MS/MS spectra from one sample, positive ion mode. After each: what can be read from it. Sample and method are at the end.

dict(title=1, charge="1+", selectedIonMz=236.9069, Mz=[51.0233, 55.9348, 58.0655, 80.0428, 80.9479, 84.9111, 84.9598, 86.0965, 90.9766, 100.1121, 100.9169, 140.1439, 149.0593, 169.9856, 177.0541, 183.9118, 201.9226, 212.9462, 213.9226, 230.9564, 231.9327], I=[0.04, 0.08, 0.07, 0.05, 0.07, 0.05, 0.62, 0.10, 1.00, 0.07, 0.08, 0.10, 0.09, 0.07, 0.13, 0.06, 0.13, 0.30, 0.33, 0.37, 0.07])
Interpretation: Reads as inorganic or metal-containing ion. (p = 0.80). Retention time: 0.2 min.

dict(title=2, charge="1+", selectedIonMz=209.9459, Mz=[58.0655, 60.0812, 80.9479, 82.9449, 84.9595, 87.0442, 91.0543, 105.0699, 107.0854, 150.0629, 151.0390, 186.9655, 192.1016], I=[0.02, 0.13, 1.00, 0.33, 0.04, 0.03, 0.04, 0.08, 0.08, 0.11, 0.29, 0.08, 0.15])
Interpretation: No confident formula. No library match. Retention time: 0.2 min.

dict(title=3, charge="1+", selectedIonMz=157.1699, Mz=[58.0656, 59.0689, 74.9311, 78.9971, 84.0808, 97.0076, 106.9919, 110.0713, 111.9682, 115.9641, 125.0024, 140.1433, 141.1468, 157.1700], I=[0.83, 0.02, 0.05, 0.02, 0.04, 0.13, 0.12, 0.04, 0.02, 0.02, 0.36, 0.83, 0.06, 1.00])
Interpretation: [M+H]+ of C9H20N2; a weak lead is 4-Amino-2,2,6,6-tetramethylpyridine, CC1(C)CC(N)CC(C)(C)N1 or something close to it. (p = 0.58). Retention time: 0.2 min.
Structure candidates for C9H20N2 [M+H]+, most likely first: 4-Amino-2,2,6,6-tetramethylpyridine, CC1(C)CC(N)CC(C)(C)N1 0.49 | none of these 0.51
Assigned peaks: 157.1700 C9H21N2+ (precursor) | 140.1433 C9H18N+ | 84.0808 C5H10N+ | 58.0656 C3H8N+

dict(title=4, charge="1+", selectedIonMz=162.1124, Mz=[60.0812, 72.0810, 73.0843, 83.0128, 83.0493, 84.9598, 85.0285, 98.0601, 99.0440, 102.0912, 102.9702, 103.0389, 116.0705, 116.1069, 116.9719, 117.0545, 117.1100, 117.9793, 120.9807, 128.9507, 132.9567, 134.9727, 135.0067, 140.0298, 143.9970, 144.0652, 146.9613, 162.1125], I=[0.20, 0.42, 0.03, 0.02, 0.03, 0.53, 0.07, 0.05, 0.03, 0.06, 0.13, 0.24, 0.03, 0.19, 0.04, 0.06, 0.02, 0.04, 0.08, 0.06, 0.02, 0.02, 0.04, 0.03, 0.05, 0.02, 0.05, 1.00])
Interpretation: Ion formula C7H16NO3+; adduct and structure open. (p = 0.98). Retention time: 0.3 min.
Assigned peaks: 162.1125 C7H16NO3+ (precursor) | 117.0545 C5H9O3+ | 116.1069 C6H14NO+ | 116.0705 C5H10NO2+ | 103.0389 C4H7O3+ | 102.0912 C5H12NO+ | 99.0440 C5H7O2+ | 98.0601 C5H8NO+ | 85.0285 C4H5O2+ | 83.0493 C5H7O+ | 72.0810 C4H10N+ | 60.0812 C3H10N+

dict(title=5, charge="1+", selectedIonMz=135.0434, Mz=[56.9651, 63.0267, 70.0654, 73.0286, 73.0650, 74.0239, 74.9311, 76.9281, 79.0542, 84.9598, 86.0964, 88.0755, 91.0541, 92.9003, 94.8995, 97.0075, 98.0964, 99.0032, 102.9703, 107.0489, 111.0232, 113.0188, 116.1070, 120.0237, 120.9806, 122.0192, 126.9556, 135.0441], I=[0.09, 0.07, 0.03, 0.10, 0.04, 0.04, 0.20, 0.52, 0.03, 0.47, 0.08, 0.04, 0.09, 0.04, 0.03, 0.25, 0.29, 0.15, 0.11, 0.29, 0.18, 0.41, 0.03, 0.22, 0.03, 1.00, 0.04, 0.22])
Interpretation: Ion formula probably C8H7O2+. May be an in-source fragment. Some main peaks are unassigned, so the spectrum may be mixed. Retention time: 0.3 min.

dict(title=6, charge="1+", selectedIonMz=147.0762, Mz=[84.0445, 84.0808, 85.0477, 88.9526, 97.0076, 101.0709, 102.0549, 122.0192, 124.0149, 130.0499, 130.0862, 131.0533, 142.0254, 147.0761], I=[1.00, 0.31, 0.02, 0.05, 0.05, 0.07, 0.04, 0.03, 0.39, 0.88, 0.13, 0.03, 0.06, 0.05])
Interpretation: [M+H]+ of C5H10N2O3, probably Glutamine, NC(=O)CCC(N)C(=O)O. Likely class: Carboxylic acids and derivatives. (p = 0.87). Retention time: 0.3 min.
Structure candidates for C5H10N2O3 [M+H]+, most likely first: Glutamine, NC(=O)CCC(N)C(=O)O 0.87 | none of these 0.13
Assigned peaks: 147.0761 C5H11N2O3+ (precursor) | 130.0499 C5H8NO3+ | 102.0549 C4H8NO2+ | 101.0709 C4H9N2O+ | 84.0445 C4H6NO+

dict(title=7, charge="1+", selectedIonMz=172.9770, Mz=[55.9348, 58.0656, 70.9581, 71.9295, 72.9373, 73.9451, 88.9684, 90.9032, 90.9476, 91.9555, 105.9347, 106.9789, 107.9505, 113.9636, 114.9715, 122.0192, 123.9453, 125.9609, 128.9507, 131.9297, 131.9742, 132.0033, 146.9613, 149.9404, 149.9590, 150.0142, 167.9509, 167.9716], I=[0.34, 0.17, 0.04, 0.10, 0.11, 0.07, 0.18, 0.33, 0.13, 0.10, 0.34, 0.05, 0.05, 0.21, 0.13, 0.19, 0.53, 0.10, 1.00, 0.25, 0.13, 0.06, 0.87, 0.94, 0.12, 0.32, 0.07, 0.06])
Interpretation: Reads as inorganic or metal-containing ion. (p = 0.80). Retention time: 0.3 min.

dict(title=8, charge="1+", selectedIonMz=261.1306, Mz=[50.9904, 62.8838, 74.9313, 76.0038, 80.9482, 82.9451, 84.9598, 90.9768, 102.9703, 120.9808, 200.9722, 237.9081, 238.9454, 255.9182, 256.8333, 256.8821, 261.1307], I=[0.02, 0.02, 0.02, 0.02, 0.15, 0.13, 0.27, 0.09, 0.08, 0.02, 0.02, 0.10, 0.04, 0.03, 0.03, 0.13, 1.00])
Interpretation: Ion formula C10H22NaO6+; adduct and structure open. This ion alone may not settle the call. Retention time: 0.3 min.

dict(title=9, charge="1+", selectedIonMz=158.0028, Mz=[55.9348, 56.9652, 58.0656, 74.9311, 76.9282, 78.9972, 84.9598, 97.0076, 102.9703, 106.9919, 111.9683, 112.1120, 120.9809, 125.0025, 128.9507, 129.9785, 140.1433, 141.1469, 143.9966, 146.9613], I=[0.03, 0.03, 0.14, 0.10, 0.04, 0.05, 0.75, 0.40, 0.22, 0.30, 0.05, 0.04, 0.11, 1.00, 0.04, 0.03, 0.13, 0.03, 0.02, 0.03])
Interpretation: Likely calcium adduct ion: CaC6H4N3+. (p = 0.67). Retention time: 0.3 min.

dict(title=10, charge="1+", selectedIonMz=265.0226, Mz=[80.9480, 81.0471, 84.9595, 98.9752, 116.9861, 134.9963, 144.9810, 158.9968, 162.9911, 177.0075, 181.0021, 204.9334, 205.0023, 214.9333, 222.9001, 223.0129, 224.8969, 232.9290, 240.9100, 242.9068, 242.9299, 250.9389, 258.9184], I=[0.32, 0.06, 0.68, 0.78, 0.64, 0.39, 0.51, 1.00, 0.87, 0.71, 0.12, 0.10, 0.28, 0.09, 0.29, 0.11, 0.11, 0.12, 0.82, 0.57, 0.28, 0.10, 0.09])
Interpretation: Likely calcium adduct ion: CaC8H12NO5Na+. (p = 0.68). Retention time: 0.3 min.

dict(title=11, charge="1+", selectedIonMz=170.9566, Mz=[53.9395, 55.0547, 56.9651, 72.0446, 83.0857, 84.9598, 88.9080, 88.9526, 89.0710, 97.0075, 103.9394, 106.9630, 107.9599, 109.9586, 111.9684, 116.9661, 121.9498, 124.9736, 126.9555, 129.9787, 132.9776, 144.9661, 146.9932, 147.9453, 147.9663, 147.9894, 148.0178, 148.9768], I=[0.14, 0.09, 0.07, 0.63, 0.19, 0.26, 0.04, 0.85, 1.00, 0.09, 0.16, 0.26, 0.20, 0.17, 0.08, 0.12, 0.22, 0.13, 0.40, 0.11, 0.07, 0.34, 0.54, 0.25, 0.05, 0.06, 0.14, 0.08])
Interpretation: Reads as inorganic or metal-containing ion. (p = 0.80). Retention time: 0.3 min.

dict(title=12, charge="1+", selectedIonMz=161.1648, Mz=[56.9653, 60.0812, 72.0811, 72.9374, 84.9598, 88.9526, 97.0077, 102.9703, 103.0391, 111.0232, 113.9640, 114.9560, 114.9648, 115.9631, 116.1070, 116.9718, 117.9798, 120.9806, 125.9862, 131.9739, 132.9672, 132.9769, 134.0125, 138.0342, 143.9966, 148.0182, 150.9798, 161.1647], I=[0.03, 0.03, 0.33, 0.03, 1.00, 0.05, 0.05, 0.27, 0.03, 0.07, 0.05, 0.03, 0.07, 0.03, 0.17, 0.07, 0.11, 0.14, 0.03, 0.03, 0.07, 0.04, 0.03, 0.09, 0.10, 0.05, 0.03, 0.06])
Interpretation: Ion formula C8H21N2O+; adduct and structure open. This scan alone may not settle the call. Some main peaks are unassigned, so the spectrum may be mixed. Retention time: 0.3 min.

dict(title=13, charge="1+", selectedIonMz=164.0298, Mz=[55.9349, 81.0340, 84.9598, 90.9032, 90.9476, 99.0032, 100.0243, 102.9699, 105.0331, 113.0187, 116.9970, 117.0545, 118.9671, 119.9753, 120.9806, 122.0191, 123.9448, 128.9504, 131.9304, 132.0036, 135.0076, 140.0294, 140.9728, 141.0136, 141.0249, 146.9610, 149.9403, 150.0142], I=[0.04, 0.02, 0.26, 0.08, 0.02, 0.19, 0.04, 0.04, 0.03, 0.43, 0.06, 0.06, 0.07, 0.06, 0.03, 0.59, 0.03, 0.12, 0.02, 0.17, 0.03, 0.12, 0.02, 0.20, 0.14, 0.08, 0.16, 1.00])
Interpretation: Precursor loses CH4O to 132.0036, C2H2O to 122.0191. No confident formula. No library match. Retention time: 0.3 min.

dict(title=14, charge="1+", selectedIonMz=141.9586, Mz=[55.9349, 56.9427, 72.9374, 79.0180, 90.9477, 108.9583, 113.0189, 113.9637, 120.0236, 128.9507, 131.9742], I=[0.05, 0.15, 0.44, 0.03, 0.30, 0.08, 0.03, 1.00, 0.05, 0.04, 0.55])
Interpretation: Reads as inorganic or metal-containing ion. (p = 0.80). Retention time: 0.3 min.

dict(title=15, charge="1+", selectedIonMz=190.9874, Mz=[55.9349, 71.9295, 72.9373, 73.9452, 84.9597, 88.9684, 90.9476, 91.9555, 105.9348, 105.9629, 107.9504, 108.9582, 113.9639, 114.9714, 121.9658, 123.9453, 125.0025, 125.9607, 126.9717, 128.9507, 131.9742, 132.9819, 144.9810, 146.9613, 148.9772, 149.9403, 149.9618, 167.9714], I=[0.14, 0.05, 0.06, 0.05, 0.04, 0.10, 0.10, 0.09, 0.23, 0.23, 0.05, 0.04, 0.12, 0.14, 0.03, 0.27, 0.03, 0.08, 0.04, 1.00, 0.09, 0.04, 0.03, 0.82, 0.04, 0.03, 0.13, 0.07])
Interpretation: Reads as inorganic or metal-containing ion. (p = 0.80). Retention time: 0.3 min.

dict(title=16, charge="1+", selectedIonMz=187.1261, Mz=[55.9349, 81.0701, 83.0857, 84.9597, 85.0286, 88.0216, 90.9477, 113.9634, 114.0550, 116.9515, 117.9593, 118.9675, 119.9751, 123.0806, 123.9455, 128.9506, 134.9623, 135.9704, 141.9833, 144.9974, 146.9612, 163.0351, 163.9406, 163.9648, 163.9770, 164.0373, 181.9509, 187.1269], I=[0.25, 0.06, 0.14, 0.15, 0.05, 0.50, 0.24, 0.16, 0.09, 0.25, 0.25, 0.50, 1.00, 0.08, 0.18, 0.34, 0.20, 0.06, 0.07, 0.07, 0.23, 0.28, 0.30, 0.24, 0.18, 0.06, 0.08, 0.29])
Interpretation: Reads as inorganic or metal-containing ion. (p = 0.80). Retention time: 0.3 min.

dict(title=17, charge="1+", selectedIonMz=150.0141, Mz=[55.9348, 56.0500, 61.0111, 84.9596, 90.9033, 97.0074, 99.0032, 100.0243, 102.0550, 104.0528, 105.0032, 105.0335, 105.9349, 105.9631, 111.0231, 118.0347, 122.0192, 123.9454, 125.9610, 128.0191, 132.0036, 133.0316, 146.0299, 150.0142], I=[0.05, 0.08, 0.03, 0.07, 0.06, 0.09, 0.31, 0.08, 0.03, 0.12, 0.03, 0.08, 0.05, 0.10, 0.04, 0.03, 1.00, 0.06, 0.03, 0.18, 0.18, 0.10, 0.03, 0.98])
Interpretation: Precursor loses H2O to 132.0036, CO to 122.0192. No confident formula. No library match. Retention time: 0.3 min.

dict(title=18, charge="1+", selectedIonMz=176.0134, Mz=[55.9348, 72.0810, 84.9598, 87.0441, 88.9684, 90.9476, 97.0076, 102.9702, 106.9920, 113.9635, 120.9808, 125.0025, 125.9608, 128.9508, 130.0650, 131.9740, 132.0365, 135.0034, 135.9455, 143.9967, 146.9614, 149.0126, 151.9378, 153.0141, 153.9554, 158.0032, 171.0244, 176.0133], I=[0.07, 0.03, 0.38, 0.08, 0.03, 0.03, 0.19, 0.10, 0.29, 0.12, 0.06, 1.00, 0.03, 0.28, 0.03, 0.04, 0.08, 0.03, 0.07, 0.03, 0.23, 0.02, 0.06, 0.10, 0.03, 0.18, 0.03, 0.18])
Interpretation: Reads as inorganic or metal-containing ion. This scan alone may not settle the call. (p = 0.78). Retention time: 0.4 min.

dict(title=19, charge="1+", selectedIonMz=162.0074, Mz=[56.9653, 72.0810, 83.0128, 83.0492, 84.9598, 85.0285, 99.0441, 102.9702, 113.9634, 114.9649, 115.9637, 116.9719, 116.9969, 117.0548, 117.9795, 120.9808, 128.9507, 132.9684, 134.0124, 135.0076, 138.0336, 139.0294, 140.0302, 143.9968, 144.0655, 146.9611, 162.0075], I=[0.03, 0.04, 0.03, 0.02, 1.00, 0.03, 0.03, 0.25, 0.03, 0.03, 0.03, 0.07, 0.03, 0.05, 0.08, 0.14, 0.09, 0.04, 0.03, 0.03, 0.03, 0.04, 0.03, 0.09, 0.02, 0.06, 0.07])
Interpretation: Reads as inorganic or metal-containing ion. (p = 0.80). Retention time: 0.4 min.

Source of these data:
Sample: a blank or control run
